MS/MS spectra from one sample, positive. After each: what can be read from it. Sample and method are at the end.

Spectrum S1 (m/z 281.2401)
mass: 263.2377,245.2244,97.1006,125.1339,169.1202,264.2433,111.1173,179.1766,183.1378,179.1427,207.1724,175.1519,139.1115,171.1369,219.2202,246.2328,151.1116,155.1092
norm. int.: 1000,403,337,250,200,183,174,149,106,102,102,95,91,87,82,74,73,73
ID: No formula scored well. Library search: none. Observed at 368 s.

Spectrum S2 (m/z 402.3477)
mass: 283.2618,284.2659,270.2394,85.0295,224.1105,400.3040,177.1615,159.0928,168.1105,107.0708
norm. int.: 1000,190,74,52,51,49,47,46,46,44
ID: By mass alone: 85.0295 C4H5O2+. Tentative formulas, best first: C25H44N3O+, score 0.17. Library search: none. Observed at 373 s.

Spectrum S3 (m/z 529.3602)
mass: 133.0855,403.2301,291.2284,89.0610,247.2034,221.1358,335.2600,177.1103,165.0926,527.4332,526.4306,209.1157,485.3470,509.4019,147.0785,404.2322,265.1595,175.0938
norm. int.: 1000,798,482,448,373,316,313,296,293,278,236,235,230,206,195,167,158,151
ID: By mass alone: 89.0610 C4H9O2+. No formula scored well. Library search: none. Observed at 391 s.

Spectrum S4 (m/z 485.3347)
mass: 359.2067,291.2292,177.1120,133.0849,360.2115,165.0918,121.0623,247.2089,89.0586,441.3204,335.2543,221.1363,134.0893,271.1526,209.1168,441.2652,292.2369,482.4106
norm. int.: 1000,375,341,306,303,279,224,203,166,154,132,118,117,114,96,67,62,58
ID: By mass alone: 89.0586 C4H9O2+. No formula scored well. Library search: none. Observed at 391 s.

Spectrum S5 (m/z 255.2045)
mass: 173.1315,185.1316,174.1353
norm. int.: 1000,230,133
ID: Tentative formulas, best first: C14H27N2O2+, score 0.36. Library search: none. Observed at 392 s.

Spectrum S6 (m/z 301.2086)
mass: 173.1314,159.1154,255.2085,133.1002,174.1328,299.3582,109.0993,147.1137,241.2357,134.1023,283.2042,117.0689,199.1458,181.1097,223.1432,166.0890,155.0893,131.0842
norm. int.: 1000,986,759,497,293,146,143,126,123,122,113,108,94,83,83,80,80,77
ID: Tentative formulas, best first: C15H29N2O4+, score 0.09. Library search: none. Observed at 393 s.

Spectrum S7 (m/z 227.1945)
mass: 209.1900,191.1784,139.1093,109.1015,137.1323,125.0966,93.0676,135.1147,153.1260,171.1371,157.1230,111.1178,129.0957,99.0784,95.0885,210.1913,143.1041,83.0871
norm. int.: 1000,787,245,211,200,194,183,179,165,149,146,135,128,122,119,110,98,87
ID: No formula scored well. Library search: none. Observed at 395 s.

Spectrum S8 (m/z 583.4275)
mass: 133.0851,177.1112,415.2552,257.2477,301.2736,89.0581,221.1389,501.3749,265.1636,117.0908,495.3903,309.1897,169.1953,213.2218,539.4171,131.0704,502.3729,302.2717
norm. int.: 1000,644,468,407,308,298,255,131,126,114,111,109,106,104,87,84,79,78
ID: By mass alone: 169.1953 C12H25+, 89.0581 C4H9O2+. No formula scored well. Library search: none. Observed at 399 s.

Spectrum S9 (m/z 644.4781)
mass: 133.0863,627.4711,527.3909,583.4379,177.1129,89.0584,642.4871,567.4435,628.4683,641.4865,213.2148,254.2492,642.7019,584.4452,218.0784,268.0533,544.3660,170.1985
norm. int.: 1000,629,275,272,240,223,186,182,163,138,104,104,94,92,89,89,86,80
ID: By mass alone: 89.0584 C4H9O2+. No formula scored well. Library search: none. Observed at 399 s.

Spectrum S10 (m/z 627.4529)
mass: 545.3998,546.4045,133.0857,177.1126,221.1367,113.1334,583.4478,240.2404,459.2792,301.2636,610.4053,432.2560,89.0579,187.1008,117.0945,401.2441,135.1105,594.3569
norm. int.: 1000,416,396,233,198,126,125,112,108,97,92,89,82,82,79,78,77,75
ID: By mass alone: 113.1334 C8H17+, 89.0579 C4H9O2+. No formula scored well. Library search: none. Observed at 400 s.

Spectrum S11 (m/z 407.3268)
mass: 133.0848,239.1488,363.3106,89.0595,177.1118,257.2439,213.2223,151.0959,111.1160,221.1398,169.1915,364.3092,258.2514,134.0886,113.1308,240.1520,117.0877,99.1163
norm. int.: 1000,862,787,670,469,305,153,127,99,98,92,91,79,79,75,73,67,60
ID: By mass alone: 113.1308 C8H17+, 111.1160 C8H15+, 99.1163 C7H15+, 89.0595 C4H9O2+. No formula scored well. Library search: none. Observed at 403 s.

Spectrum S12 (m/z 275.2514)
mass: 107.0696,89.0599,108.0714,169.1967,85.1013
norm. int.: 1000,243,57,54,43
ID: By mass alone: 169.1967 C12H25+. No formula scored well. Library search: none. Observed at 404 s.

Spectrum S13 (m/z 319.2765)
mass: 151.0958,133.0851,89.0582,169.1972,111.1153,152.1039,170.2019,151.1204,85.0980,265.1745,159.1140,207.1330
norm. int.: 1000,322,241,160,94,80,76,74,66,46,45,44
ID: By mass alone: 111.1153 C8H15+, 89.0582 C4H9O2+. No formula scored well. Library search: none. Observed at 405 s.

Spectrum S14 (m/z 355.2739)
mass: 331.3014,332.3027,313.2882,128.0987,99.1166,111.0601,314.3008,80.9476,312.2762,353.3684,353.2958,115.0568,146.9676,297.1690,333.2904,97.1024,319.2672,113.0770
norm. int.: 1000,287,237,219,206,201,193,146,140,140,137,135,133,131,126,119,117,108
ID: By mass alone: 99.1166 C7H15+, 97.1024 C7H13+. No formula scored well. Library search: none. Observed at 407 s.

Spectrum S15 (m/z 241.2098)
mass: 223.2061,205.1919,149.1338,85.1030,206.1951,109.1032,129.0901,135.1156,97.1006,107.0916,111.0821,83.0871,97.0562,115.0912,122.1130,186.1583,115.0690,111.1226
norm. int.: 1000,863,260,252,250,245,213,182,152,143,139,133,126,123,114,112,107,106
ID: No formula scored well. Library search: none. Observed at 415 s.

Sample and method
Organism: Homo sapiens
Mass spectrometer: maXis
Preparation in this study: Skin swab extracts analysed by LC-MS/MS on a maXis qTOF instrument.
Run details: material: skin swab extract
Dataset: skin swabs
Tags: skin swabs, lesions
